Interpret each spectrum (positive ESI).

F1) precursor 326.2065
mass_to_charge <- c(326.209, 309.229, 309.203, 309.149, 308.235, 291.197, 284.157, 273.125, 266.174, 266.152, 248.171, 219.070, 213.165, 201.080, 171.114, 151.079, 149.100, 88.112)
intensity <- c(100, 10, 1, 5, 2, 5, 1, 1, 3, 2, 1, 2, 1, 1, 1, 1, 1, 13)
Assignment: Neutral losses: C3H6 to 284.157. Low-mass fragments fit 88.112 C5H14N+. Formula: undetermined. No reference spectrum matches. Eluted at 0.5 min.

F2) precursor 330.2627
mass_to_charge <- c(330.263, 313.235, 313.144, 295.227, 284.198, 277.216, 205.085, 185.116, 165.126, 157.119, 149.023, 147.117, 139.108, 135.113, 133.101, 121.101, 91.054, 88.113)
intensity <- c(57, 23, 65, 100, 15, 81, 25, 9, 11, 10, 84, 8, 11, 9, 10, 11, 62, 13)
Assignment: Neutral losses: NH3 to 313.235. Low-mass fragments fit 121.101 C9H13+, 91.054 C7H7+, 88.113 C5H14N+. Often a marker: 91.054 (benzyl or tropylium); isomers are possible. Formula: undetermined. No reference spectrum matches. Eluted at 0.5 min.

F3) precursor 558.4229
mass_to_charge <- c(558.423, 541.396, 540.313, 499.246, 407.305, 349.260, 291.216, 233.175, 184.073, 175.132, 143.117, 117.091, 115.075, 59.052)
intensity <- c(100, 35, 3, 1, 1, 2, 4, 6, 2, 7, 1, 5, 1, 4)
ann <- c("C27H60NO10+ precursor", "C27H57O10+ (loss of NH3)", NA, NA, NA, NA, "C15H31O5+", "C12H25O4+", NA, "C9H19O3+", NA, "C6H13O2+", NA, NA)
Assignment: Tentatively PPG (9), CC(O)COC(C)COC(C)COC(C)COC(C)COC(C)COC(C)COC(C)COC(C)CO (C27H56O10, [M+NH4]+). Confidence 0.67. Eluted at 0.6 min.
Chance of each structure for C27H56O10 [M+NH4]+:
- PPG (9), CC(O)COC(C)COC(C)COC(C)COC(C)COC(C)COC(C)COC(C)COC(C)CO: 67%
- not listed: 33%

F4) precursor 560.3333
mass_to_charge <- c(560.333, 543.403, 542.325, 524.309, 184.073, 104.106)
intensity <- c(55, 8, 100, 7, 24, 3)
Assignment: Ranked ion formulas (unconfirmed): C26H52NNaO8P+, score 0.41; C30H46N3O7+, score 0.18. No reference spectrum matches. Eluted at 0.6 min.

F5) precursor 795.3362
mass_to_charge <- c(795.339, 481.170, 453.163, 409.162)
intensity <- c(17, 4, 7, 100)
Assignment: Ion formula C44H52NaO12+; adduct and structure open. A better scan would help confirm this. Confidence 0.91. Eluted at 0.6 min.

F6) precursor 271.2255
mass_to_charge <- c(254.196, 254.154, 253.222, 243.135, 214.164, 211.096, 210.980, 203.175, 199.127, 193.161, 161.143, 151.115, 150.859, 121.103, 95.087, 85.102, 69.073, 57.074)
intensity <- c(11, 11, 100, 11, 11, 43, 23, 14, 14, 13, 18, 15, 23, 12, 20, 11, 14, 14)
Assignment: Best ion formula, uncertain: C16H31O3+. A better scan would help confirm this. Eluted at 0.6 min.

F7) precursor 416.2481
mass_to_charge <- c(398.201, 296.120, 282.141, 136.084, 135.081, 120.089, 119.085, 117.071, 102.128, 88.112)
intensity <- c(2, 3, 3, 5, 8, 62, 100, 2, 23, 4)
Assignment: Low-mass fragments fit 119.085 C9H11+, 102.128 C6H16N+. Formula: undetermined. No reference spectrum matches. Eluted at 0.6 min.

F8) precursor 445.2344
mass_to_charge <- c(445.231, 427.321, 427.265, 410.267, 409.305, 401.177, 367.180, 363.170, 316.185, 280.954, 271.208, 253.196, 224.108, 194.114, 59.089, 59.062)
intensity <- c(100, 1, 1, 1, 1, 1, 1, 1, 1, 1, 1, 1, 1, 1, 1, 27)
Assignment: Ion formula C24H33N2O6+; adduct and structure open. This ion alone may not settle the call. Eluted at 0.6 min.

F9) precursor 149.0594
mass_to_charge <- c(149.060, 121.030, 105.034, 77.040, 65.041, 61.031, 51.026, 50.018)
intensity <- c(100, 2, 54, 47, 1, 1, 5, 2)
ann <- c("C9H9O2+ precursor", "C7H5O2+ (loss of C2H4)", "C7H5O+ (loss of C2H4O)", NA, NA, NA, NA, NA)
Assignment: Best ion formula, uncertain: C9H9O2+. Possibly formed in the source. Confidence 0.80. Eluted at 0.7 min.

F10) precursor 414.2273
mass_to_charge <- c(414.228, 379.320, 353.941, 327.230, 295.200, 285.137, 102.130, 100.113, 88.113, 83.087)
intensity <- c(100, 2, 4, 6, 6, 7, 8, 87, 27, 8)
ann <- c("C24H32NO5+ precursor", NA, NA, "C22H31O2+ (loss of C2HNO3)", NA, NA, NA, NA, NA, NA)
Assignment: Best ion formula, uncertain: C24H32NO5+. A better scan would help confirm this. Confidence 0.87. Eluted at 0.7 min.

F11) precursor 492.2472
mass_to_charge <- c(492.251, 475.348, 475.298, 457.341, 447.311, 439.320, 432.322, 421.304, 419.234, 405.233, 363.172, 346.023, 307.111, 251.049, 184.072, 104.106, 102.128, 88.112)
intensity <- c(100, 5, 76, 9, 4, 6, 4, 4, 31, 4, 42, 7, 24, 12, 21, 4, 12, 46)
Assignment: Low-mass fragments fit 102.128 C6H16N+, 88.112 C5H14N+. Formula: undetermined. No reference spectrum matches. Eluted at 0.8 min.

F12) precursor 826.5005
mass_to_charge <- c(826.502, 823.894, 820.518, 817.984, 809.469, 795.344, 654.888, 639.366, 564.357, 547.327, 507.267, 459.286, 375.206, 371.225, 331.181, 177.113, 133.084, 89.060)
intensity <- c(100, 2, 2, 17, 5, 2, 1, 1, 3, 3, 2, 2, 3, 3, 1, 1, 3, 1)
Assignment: Neutral losses: NH3 to 809.469. Low-mass fragments fit 89.060 C4H9O2+. Formula: undetermined. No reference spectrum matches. Eluted at 0.8 min.

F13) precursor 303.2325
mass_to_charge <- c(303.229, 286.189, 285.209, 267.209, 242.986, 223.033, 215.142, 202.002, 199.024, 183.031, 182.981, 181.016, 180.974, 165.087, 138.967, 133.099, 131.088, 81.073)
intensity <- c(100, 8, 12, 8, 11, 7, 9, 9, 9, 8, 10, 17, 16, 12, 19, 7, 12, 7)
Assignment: Best ion formula, uncertain: C20H31O2+. Eluted at 0.9 min.

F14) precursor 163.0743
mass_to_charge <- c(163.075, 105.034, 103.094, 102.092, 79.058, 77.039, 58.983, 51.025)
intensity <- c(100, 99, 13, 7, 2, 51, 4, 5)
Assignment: Low-mass fragments fit 77.039 C6H5+. Formula: undetermined. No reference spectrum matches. Eluted at 0.9 min.

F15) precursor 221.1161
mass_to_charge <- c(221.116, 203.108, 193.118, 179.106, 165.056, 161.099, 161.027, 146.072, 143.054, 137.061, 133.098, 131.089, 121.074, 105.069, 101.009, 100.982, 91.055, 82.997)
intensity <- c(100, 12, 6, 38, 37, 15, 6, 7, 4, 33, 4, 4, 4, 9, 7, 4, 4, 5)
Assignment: Ion formula C13H17O3+; adduct and structure open. A better scan would help confirm this. Eluted at 0.9 min.

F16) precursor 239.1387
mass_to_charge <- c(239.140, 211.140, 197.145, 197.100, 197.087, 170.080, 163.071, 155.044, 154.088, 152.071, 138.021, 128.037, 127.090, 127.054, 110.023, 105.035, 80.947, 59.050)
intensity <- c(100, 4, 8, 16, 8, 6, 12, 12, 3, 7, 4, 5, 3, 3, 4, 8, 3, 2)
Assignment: Low-mass fragments fit 110.023 C5H4NO2+, 59.050 C3H7O+. Formula: undetermined. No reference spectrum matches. Eluted at 0.9 min.

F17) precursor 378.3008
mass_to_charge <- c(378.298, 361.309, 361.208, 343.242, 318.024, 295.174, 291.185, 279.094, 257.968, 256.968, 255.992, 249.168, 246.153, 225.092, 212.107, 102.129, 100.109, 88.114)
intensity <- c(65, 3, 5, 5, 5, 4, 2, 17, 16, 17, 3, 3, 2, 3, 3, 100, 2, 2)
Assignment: Low-mass fragments fit 102.129 C6H16N+. Ranked ion formulas (unconfirmed): C23H40NO3+, score 0.43. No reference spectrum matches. Eluted at 0.9 min.

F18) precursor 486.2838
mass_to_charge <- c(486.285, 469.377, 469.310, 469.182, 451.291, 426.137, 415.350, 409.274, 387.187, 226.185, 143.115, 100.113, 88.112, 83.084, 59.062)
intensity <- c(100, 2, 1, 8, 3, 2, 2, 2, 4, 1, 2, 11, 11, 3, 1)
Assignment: Low-mass fragments fit 100.113 C6H14N+, 88.112 C5H14N+, 59.062 C2H7N2+. Formula: undetermined. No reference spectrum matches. Eluted at 0.9 min.

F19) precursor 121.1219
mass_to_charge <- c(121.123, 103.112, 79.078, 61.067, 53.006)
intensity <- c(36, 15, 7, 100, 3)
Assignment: Best ion formula, uncertain: C6H17O2+. Some main peaks are unassigned, so the spectrum may be mixed. Eluted at 0.9 min.

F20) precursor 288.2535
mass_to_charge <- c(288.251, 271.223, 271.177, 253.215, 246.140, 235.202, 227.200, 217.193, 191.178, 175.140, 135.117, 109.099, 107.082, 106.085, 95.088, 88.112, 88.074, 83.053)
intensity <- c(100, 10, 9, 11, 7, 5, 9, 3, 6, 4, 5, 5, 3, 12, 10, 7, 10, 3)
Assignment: Ion formula C16H34NO3+; adduct and structure open. A better scan would help confirm this. Eluted at 0.9 min.

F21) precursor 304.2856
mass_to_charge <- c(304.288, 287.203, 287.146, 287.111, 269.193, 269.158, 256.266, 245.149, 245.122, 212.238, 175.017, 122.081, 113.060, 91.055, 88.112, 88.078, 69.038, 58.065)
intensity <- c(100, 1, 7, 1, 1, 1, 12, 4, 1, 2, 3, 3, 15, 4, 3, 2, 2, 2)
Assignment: Low-mass fragments fit 122.081 C4H12NO3+, 91.055 C7H7+, 88.112 C5H14N+, 58.065 C3H8N+. Often a marker: 91.055 (benzyl or tropylium); isomers are possible. Formula: undetermined. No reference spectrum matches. Eluted at 0.9 min.

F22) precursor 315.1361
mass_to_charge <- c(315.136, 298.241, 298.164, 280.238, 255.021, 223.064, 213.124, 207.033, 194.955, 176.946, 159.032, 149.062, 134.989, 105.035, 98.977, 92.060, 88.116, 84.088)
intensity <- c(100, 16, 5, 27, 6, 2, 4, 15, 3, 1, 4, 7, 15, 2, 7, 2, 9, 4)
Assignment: Ion formula C17H24KO3+; adduct and structure open. This ion alone may not settle the call. Eluted at 0.9 min.

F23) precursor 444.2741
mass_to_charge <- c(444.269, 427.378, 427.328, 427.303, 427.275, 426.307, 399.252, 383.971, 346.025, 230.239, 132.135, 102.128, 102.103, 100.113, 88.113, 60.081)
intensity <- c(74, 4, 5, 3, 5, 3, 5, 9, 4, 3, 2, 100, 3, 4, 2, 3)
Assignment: Low-mass fragments fit 102.128 C6H16N+. Ranked ion formulas (unconfirmed): C26H38NO5+, score 0.34. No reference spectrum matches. Eluted at 0.9 min.

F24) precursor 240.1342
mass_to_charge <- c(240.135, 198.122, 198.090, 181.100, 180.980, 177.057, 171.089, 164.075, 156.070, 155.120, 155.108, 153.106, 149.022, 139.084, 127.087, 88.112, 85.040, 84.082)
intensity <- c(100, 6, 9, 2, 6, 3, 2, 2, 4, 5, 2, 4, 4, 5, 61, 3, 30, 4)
ann <- c("C11H18N3O3+ precursor", "C9H16N3O2+ (loss of C2H2O)", NA, NA, NA, NA, NA, NA, NA, NA, NA, NA, NA, NA, "C6H11N2O+ (loss of C5H7NO2)", "C5H14N+ (loss of C6H4N2O3)", "C3H5N2O+ (loss of C8H13NO2)", "C5H10N+ (loss of C6H8N2O3)")
Assignment: Best ion formula, uncertain: C11H18N3O3+. Confidence 0.59. Eluted at 1.0 min.

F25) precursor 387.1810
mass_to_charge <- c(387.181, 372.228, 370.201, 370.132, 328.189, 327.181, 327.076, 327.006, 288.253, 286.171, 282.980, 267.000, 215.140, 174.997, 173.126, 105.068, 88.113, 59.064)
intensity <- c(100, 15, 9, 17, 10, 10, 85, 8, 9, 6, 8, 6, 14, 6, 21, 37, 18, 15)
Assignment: Best ion formula, uncertain: C22H27O6+. Eluted at 1.0 min.

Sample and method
Sample origin: Rattus norvegicus
Method: RP LC-QTOF
Material: plasma
Dataset: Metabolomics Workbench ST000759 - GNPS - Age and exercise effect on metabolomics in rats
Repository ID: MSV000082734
